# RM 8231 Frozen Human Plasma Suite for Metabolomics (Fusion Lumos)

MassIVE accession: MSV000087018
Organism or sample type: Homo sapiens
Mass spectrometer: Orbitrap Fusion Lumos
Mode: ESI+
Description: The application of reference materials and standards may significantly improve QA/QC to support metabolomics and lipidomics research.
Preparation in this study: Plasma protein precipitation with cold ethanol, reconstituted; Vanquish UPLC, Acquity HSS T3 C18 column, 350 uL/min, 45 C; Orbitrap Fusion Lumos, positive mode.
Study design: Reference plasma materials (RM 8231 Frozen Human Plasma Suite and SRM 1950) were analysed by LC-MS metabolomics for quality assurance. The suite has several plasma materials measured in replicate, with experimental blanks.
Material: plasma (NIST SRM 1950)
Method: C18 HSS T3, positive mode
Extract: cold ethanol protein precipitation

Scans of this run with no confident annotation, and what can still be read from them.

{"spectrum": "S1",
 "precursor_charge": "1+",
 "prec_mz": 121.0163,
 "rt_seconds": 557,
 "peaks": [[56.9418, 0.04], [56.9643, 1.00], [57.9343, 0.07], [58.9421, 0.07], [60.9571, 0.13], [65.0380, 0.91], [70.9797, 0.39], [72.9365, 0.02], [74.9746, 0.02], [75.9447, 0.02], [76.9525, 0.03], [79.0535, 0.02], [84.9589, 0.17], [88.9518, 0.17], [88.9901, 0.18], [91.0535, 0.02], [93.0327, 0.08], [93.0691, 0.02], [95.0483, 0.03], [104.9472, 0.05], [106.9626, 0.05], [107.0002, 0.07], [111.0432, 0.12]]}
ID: Reads as calcium adduct ion (CaC2H9O3+). (p = 0.84)

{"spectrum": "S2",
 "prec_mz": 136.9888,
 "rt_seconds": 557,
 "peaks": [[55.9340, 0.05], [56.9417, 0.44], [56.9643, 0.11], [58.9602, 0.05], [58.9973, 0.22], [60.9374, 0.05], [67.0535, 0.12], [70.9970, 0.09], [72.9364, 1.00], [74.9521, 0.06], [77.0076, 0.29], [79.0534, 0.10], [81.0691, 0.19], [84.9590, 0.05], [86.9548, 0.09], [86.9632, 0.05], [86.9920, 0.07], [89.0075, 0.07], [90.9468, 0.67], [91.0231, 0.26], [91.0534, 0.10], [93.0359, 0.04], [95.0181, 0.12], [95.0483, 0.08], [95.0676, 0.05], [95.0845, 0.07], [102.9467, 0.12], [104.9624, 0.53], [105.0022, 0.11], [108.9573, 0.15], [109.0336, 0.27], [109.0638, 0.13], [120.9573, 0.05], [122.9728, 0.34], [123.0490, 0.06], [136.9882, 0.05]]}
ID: Reads as iron adduct ion (FeC2H9O3+). (p = 0.97)

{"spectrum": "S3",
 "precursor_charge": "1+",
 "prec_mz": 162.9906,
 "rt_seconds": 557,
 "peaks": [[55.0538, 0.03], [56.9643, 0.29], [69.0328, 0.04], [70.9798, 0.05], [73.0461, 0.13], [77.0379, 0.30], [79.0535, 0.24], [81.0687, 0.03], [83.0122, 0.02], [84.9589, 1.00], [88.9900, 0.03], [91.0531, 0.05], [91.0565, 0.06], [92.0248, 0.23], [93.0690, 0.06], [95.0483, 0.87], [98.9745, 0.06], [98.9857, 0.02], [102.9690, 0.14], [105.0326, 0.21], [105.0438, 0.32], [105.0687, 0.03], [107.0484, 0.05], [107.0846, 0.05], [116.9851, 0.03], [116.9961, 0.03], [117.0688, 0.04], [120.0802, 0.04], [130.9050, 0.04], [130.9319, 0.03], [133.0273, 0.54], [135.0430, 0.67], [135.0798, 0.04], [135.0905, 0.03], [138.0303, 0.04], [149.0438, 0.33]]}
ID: Reads as calcium adduct ion (CaC3H7O5+). (p = 0.51)

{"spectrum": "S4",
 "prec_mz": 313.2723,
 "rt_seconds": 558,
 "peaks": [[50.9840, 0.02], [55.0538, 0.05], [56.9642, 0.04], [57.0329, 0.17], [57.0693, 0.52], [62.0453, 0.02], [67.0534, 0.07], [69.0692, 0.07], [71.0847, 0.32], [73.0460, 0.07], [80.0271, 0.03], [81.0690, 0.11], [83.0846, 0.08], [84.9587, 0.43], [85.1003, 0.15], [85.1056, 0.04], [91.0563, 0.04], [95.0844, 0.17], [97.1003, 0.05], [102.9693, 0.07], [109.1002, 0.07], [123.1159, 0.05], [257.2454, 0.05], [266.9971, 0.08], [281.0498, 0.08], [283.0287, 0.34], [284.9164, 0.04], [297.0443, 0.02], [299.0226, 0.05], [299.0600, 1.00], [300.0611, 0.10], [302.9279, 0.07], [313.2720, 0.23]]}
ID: Ion formula C19H37O3+; adduct and structure open. A better scan would help confirm this. Some main peaks are unassigned, so the spectrum may be mixed.

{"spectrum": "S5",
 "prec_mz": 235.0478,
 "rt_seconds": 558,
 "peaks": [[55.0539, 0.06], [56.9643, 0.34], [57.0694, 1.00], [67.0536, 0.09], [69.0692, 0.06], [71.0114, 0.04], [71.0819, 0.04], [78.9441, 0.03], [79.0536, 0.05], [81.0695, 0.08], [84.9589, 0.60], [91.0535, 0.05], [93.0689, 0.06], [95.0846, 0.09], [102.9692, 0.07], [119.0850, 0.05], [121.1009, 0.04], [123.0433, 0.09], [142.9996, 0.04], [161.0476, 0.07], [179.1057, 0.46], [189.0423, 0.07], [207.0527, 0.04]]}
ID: Small ions: 123.0433 C7H7O2+, 81.0695 C6H9+, 69.0692 C5H9+, 67.0536 C5H7+, 57.0694 C4H9+, 55.0539 C4H7+. No formula scored well. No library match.

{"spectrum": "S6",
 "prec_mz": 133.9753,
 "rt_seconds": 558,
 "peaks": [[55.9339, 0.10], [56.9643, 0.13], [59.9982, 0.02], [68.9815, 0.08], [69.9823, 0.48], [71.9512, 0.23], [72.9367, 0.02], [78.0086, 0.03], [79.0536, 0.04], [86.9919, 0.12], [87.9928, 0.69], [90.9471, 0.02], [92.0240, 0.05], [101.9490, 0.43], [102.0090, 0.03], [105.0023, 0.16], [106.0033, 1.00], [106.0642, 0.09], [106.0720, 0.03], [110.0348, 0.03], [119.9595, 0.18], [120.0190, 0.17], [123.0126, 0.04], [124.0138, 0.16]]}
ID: Losses from the precursor: CH4O to 101.9490. No formula scored well. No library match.

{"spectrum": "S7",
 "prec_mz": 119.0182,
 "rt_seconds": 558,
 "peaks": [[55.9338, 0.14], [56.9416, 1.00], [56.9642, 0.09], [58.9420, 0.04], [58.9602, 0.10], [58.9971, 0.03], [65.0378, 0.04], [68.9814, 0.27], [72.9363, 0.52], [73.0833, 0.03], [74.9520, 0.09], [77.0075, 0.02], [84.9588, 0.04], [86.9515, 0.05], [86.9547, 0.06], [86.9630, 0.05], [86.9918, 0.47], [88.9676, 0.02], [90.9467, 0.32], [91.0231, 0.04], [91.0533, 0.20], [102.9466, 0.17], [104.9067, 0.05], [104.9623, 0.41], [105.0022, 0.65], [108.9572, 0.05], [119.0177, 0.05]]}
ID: Reads as inorganic or metal-containing ion. (p = 0.80)

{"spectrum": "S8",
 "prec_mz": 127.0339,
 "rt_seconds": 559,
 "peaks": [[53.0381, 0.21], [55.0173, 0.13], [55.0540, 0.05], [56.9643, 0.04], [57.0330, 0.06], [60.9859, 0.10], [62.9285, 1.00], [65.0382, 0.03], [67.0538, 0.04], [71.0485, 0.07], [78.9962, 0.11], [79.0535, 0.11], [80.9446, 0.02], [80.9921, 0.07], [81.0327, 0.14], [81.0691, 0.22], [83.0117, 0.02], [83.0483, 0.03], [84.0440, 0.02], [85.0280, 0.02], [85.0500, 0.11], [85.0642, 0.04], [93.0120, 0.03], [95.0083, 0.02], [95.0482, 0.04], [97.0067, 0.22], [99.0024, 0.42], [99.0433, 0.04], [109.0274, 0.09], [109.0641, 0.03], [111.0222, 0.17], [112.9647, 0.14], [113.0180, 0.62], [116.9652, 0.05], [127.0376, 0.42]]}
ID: Losses from the precursor: C2H4 to 99.0024. Small ions: 53.0381 C4H5+. No formula scored well. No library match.

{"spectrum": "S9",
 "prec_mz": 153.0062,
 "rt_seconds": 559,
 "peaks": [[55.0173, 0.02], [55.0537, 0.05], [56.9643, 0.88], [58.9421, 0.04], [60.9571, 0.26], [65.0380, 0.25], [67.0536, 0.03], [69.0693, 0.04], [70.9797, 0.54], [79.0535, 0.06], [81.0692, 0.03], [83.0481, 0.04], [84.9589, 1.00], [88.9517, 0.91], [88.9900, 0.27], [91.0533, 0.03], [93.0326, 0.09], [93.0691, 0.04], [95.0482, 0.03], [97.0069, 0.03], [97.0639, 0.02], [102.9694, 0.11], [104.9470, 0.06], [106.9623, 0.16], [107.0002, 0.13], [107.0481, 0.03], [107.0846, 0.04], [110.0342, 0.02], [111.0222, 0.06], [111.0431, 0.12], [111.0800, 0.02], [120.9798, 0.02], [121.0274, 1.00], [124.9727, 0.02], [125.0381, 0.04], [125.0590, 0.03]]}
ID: Losses from the precursor: CH2O2 to 107.0002, CH2O2 + H2O to 88.9900. No formula scored well. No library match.

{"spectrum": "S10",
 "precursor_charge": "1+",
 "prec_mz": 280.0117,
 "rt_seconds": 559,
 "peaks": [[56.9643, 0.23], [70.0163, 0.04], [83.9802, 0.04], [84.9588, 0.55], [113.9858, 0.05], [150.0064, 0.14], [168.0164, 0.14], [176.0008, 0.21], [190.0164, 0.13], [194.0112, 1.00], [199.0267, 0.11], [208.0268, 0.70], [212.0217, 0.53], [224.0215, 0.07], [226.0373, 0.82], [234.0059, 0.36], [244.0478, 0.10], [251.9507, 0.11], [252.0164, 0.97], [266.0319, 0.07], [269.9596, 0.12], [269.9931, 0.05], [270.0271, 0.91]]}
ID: Reads as calcium adduct ion (CaC10H10NO6+). (p = 0.62)

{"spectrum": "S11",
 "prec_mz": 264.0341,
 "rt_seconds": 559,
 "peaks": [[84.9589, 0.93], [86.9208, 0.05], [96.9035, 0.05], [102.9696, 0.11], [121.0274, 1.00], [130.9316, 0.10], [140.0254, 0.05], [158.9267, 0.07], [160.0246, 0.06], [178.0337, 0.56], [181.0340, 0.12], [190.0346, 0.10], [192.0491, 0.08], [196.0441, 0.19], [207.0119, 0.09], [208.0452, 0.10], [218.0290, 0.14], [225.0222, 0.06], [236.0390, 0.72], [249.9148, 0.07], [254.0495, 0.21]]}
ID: Losses from the precursor: CO to 236.0390, CH2O2 to 218.0290, C3H2O3 to 178.0337. No formula scored well. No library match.

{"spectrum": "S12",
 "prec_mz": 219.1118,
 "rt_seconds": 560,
 "peaks": [[55.0537, 0.06, "C4H7+"], [56.9643, 0.13], [57.0694, 0.08, "C4H9+"], [67.0536, 0.08, "C5H7+"], [69.0692, 0.08, "C5H9+"], [72.0439, 0.07, "C3H6NO+"], [77.0379, 0.05, "C6H5+"], [79.0537, 0.08, "C6H7+"], [81.0327, 0.04, "C5H5O+"], [81.0690, 0.11, "C6H9+"], [84.9588, 0.06], [91.0535, 0.12, "C7H7+"], [93.0690, 0.13, "C7H9+"], [95.0483, 0.28, "C6H7O+"], [95.0846, 0.09, "C7H11+"], [105.0437, 0.12, "C6H5N2+"], [105.0692, 0.09, "C8H9+"], [107.0846, 0.14, "C8H11+"], [117.0686, 0.04], [119.0845, 0.16, "C9H11+"], [120.0798, 1.00, "C8H10N+ loss of C4H5NO2"], [121.1002, 0.25, "C9H13+ loss of C3H2N2O2"], [131.0840, 0.06, "C10H11+ loss of C2H4N2O2"], [133.0998, 0.11, "C10H13+ loss of C2H2N2O2"], [135.1157, 0.13, "C10H15+ loss of C2N2O2"], [140.9997, 0.10], [145.1003, 0.07, "C11H13+ loss of CH2N2O2"], [146.0950, 0.12, "C10H12N+ loss of C2H3NO2"], [161.0948, 0.06, "C11H13O+ loss of CH2N2O"], [161.1317, 0.09], [175.0005, 0.10], [190.9951, 0.05], [203.1419, 0.86], [205.0114, 0.10], [219.1124, 0.05, "precursor"]]}
ID: Ion formula probably C12H15N2O2+. Another ion of the same compound would help confirm this. (p = 0.73)

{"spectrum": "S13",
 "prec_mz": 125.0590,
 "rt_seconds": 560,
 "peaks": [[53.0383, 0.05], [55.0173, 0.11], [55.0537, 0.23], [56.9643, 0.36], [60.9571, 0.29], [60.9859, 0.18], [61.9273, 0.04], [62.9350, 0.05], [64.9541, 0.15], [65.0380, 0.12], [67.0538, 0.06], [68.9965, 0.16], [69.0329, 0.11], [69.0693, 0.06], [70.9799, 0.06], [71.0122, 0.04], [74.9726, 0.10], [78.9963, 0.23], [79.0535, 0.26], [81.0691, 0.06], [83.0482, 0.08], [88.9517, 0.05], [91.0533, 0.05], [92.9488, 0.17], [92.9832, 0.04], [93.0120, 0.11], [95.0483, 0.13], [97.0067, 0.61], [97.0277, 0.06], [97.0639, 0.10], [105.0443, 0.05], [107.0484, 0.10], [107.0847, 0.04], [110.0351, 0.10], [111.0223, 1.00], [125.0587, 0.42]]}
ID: Likely formula C7H8O2 ([M+H]+, ion C7H9O2+). Some main peaks are unassigned, so the spectrum may be mixed.

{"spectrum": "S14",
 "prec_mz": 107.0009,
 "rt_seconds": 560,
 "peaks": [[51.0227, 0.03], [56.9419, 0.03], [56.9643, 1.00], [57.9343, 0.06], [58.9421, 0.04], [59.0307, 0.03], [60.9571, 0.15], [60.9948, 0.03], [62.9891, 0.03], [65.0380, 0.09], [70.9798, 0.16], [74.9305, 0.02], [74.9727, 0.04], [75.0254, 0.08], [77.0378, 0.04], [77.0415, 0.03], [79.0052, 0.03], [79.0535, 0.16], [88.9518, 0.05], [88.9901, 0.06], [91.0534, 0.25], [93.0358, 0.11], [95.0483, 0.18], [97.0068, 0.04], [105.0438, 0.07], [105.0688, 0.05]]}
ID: Losses from the precursor: 2 H2O to 70.9798. No formula scored well. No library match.

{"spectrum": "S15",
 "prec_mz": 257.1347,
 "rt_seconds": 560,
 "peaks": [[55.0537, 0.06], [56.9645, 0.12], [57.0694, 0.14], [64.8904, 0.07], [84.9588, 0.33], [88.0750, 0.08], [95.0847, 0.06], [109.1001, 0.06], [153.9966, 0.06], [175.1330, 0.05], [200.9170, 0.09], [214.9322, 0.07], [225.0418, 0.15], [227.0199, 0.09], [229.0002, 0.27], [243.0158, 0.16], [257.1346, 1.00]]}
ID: Small ions: 95.0847 C7H11+, 88.0750 C4H10NO+, 57.0694 C4H9+, 55.0537 C4H7+. No formula scored well. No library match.

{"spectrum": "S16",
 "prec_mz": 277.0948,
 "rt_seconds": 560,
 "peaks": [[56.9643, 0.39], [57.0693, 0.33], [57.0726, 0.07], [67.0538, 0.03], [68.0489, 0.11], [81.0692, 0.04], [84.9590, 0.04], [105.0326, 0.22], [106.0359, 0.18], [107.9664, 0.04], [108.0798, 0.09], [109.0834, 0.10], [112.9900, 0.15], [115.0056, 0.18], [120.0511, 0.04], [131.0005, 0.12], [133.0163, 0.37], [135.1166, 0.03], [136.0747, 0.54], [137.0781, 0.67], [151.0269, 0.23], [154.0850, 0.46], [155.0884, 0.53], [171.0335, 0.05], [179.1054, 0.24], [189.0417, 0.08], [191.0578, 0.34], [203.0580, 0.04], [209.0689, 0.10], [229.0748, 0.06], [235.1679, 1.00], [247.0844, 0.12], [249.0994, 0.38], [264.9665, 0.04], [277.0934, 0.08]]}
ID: Losses from the precursor: CO to 249.0994, CH2O to 247.0844. Small ions: 154.0850 C8H12NO2+, 136.0747 C8H10NO+, 108.0798 C7H10N+, 68.0489 C4H6N+, 57.0693 C4H9+. No formula scored well. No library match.
